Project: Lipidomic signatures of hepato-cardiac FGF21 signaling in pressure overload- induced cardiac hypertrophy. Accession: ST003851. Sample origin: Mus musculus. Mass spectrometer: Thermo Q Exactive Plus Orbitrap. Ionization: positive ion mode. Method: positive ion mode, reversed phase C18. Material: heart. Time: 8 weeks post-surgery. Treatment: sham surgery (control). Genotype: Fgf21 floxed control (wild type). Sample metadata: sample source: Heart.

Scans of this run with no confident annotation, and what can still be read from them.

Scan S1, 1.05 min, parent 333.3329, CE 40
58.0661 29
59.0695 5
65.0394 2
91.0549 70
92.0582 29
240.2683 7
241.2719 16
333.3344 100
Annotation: Tentative composition C23H42N+. What was isolated is the M+1 isotope of that ion.

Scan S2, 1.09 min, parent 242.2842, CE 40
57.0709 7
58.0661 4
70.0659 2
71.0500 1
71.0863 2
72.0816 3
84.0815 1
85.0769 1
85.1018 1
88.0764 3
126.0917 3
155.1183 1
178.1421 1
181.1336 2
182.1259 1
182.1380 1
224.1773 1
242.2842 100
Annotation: Ion formula C16H36N+; adduct and structure open. Possibly formed in the source.

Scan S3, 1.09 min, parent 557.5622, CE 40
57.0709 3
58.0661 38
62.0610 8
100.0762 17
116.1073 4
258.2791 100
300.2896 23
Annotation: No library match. Ranked ion formulas (unconfirmed): C34H73N2O3+ 0.54. Top candidate: [M+H]+ of C34H72N2O3. If C34H73N2O3+: fragments: 258.2791 C16H36NO+, 100.0762 C5H10NO+, 62.0610 C2H8NO+, 58.0661 C3H8N+.
